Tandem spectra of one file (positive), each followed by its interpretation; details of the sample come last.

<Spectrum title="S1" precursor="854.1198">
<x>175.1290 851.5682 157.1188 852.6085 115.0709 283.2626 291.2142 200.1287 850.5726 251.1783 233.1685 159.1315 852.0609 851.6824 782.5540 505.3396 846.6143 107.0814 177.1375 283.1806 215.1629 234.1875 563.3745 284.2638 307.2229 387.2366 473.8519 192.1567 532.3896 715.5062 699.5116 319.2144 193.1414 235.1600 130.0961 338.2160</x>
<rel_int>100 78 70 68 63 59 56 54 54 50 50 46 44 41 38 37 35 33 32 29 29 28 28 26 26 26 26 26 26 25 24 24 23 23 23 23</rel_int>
<ion>"" "" "" "" "" "C18H35O2+" "" "" "" "" "C11H25N2OS+" "" "" "" "" "" "" "C3H11N2O2+" "C11H17N2+" "" "C12H23O3+" "C12H28NOS+" "" "" "" "" "" "" "" "" "" "" "" "" "" ""</ion>
</Spectrum>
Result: Ion formula probably C24H39N7O19P3S+. Retention 629 s.
Structure candidates for C24H38N7O19P3S [M+H]+, most likely first: 0.30 Malonyl-CoA, CC(C)(COP(=O)(O)OP(=O)(O)OCC1OC(n2cnc3c(N)ncnc32)C(O)C1OP(=O)(O)O)C(O)C(=O)NCCC(=O)NCCSC(=O)CC(=O)O; 0.70 something else

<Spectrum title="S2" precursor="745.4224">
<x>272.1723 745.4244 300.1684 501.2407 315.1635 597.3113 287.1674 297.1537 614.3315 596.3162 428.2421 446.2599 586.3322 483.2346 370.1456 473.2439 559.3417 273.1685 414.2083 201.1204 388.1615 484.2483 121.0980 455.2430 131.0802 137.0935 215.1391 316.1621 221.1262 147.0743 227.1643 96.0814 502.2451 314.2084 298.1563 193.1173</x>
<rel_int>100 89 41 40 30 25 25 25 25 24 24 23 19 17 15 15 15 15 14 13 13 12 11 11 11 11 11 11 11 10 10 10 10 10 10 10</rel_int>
<ion>"" "C36H57N8O9+ (precursor)" "" "C19H33N8O8+" "C12H27O9+" "C29H41N8O6+" "C7H23N6O6+" "" "" "C30H42N7O6+" "C25H34NO5+" "C19H36N5O7+" "C29H44N7O6+" "" "C13H20N7O6+" "C18H33N8O7+" "C25H47N6O8+" "C14H25O5+" "C16H28N7O6+" "" "C18H22N5O5+" "C20H34N7O7+" "" "" "" "C7H11N3+•" "C10H19N2O3+" "" "" "" "C13H23O3+" "C6H10N+" "" "C16H24N7+" "" "C7H17N2O4+"</ion>
</Spectrum>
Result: C36H57N8O9+; most likely C36H56N8O9 as [M+H]+. No structure assigned. Retention 258 s.

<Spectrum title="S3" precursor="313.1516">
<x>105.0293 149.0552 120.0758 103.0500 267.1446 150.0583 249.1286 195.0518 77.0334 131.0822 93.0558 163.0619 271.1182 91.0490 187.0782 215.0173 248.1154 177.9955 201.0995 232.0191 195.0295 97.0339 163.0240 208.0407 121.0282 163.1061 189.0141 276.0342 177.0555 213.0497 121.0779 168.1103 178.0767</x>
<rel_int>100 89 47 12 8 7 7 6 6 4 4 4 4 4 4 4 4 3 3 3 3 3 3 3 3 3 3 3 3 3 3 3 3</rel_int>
<ion>"C2H5N2O3+" "C4H9N2O4+" "C3H10N3O2+" "C3H7N2O2+" "C12H19N4O3+ loss of CH2O2" "" "" "" "" "" "" "" "" "" "" "" "" "" "" "" "" "" "" "" "" "" "" "" "" "" "" "" ""</ion>
</Spectrum>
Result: Ion formula probably C13H21N4O5+. Possibly formed in the source. Retention 215 s.

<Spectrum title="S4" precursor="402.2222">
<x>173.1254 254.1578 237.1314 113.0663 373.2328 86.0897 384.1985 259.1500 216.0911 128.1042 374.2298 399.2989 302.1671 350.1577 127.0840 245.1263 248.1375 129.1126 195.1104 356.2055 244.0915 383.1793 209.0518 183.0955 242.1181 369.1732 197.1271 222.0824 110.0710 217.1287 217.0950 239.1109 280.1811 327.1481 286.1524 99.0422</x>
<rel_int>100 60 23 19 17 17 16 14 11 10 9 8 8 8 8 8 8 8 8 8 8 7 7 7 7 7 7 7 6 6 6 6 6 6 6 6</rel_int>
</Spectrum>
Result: Fragments with one fitting formula: 129.1126 C5H13N4+, 110.0710 C5H8N3+. No confident formula. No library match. Retention 208 s.

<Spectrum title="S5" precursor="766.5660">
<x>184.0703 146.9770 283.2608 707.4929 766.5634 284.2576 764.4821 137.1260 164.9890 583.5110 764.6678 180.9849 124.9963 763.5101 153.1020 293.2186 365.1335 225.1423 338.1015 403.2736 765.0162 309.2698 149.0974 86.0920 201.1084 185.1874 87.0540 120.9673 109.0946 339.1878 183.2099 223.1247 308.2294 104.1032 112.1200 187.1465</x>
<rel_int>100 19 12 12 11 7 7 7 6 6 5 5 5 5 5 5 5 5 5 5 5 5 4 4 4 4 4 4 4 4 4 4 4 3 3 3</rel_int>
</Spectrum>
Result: Losses from the precursor: C3H9N to 707.4929. Fragments with one fitting formula: 153.1020 C8H13N2O+. No confident formula. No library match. Retention 554 s.

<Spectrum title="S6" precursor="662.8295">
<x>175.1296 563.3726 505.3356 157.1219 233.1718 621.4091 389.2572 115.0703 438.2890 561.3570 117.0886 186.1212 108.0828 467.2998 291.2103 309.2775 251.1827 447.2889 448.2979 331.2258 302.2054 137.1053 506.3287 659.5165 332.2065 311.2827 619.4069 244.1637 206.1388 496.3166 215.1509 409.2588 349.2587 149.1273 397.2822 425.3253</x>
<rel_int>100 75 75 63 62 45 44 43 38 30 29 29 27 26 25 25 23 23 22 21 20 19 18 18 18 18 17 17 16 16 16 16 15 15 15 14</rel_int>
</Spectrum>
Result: Fragments with one fitting formula: 157.1219 C9H17O2+, 149.1273 C6H17N2O2+. No confident formula. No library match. Retention 714 s.

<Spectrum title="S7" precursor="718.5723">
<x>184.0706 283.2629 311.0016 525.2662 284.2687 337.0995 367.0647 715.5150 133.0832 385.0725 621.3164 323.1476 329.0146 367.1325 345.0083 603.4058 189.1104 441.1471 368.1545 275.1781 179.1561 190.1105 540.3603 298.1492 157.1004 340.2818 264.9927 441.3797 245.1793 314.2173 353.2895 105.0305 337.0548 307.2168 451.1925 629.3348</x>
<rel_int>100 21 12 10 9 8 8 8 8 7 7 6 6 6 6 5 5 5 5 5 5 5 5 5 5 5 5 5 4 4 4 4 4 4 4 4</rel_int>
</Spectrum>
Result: Ion formula probably C40H81NO7P+. Retention 570 s.

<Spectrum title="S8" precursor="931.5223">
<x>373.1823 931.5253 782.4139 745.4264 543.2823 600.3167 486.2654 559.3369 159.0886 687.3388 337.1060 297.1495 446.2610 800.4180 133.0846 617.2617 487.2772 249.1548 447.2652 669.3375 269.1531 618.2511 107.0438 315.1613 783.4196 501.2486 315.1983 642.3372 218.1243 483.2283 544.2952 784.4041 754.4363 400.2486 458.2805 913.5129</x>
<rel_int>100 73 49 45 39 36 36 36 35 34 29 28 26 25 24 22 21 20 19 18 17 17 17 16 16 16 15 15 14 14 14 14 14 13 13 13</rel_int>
<ion>"" "C44H71N10O12+ (precursor)" "" "" "" "" "" "" "" "" "" "" "" "C39H58N7O11+" "" "C22H37N10O11+" "" "C9H21N4O4+" "" "" "C18H21O2+" "" "C2H7N2O3+" "" "" "" "" "" "C7H16N5O3+" "" "" "" "" "" "" "C44H69N10O11+ loss of H2O"</ion>
</Spectrum>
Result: C44H71N10O12+; most likely C44H70N10O12 as [M+H]+. No structure assigned. Retention 265 s.

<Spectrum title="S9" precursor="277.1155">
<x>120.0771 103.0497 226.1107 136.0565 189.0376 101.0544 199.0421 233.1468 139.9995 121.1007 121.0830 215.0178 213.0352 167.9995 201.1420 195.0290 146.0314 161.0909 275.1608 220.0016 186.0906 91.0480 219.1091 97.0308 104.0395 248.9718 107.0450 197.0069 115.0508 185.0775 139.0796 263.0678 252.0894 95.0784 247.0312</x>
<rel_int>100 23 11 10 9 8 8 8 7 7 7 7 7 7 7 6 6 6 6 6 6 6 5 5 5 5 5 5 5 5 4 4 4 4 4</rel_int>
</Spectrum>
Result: Fragments with one fitting formula: 161.0909 C6H13N2O3+, 121.1007 C9H13+, 103.0497 C3H7N2O2+. No confident formula. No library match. Retention 200 s.

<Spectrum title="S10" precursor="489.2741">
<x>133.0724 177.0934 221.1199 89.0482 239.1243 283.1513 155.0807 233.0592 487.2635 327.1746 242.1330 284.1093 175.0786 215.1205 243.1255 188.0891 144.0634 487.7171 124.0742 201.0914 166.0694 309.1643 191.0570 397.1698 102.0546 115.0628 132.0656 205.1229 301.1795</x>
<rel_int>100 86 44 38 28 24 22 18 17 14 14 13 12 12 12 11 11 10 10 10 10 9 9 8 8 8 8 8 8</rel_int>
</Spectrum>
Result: Fragments with one fitting formula: 132.0656 C5H10NO3+, 102.0546 C4H8NO2+. No confident formula. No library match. Retention 238 s.

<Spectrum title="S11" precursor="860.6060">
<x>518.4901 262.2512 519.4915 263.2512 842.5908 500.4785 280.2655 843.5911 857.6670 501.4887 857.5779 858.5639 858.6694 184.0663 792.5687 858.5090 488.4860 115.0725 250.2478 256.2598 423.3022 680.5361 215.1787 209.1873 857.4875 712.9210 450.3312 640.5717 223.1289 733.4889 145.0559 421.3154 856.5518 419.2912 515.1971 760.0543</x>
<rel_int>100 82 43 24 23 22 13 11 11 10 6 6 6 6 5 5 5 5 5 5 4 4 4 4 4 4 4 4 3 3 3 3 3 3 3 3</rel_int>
<ion>"C34H64NO2+" "C18H32N+" "" "" "" "" "" "" "" "" "" "" "" "" "" "" "" "" "" "" "C32H39+" "" "" "" "" "" "" "" "" "" "" "" "" "" "" ""</ion>
</Spectrum>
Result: Likely the lipid Hex2Cer 34:2;O2 (C46H85NO13, [M+H]+). A better scan would help confirm this. Retention 575 s.

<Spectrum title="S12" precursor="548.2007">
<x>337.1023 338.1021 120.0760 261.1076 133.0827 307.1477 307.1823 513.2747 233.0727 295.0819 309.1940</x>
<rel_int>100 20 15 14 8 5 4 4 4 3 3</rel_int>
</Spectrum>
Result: No confident formula. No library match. Retention 284 s.

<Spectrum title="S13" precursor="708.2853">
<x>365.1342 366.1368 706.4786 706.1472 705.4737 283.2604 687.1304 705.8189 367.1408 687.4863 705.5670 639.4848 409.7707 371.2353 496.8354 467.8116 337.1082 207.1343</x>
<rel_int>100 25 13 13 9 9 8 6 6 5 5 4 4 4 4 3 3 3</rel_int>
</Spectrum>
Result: Ion formula probably C40H44NaO10+. What was isolated is the M+1 isotope of that ion. Retention 767 s.

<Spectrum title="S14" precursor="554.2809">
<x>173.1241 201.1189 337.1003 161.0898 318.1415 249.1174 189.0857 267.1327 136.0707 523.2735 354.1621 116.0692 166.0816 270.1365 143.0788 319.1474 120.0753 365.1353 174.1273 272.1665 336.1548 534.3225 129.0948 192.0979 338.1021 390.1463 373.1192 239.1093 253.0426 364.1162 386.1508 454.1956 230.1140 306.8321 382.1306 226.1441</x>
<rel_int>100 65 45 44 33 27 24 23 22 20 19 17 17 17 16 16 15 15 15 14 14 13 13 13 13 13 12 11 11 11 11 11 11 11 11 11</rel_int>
<ion>"" "" "" "" "" "C8H17N4O5+" "C7H13N2O4+" "C13H19N2O4+" "C3H10N3O3+" "" "" "" "C4H12N3O4+" "C16H18N2O2+•" "" "" "" "" "" "" "C16H22N3O5+" "" "" "C6H14N3O4+" "" "" "" "" "" "" "" "C24H28N3O6+" "" "" "" "C12H20NO3+"</ion>
</Spectrum>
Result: Ion formula probably C25H40N5O9+. Retention 205 s.
Structure candidates for C25H39N5O9 [M+H]+, most likely first: 0.05 CCC(C)C(NC(=O)C(N)CO)C(=O)NC(C(=O)NC(CO)C(=O)NC(Cc1ccccc1)C(=O)O)C(C)O (in silico); 0.05 CC(C)CC(NC(=O)C(CO)NC(=O)C(N)Cc1ccccc1)C(=O)NC(CO)C(=O)NC(C(=O)O)C(C)O; 0.04 CC(C)CC(NC(=O)C(NC(=O)C(Cc1ccc(O)cc1)NC(=O)C(N)CO)C(C)O)C(=O)NC(C)C(=O)O; 0.03 CC(C)C(NC(=O)C(N)C(C)O)C(=O)NC(Cc1ccccc1)C(=O)NC(C(=O)NC(CO)C(=O)O)C(C)O (in silico); 0.83 something else

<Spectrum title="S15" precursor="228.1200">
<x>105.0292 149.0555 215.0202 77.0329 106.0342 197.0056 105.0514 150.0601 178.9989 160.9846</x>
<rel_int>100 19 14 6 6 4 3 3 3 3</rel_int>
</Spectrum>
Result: Ion formula probably C9H19NNaO4+. This ion alone may not settle the call. Much of the strong signal is not assigned to this ion. Retention 243 s.

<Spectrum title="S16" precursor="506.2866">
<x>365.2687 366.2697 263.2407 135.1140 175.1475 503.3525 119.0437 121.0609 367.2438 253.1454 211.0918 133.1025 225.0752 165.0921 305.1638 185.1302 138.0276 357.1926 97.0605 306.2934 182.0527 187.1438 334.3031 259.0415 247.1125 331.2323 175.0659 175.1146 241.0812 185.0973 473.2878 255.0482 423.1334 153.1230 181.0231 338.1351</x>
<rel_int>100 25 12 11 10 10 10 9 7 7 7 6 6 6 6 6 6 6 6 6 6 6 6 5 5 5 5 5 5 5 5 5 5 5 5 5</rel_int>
<ion>"C22H37O4+" "" "" "" "C13H19+" "" "" "" "" "" "" "" "C11H13O5+" "" "" "" "" "" "" "" "" "" "" "" "" "" "" "" "" "" "" "" "" "" "" "C13H25NO7P+"</ion>
</Spectrum>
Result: Ion formula probably C24H45NO8P+. This ion alone may not settle the call. Retention 401 s.

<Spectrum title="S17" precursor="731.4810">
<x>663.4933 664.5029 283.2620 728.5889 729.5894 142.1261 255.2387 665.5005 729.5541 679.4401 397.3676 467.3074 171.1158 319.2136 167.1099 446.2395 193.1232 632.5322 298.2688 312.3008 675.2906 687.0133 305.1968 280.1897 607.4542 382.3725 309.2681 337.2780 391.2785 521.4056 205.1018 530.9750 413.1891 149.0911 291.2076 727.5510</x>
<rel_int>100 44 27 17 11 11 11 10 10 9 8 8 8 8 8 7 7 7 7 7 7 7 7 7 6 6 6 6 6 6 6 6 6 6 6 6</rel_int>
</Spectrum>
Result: Fragments with one fitting formula: 171.1158 C13H15+, 149.0911 C5H13N2O3+. No confident formula. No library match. Retention 724 s.

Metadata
Sample origin: Homo sapiens
Acquired on: maXis
Study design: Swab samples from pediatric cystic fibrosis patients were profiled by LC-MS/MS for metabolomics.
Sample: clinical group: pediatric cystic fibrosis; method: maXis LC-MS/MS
Data set: Pediatric CF samples
Accession: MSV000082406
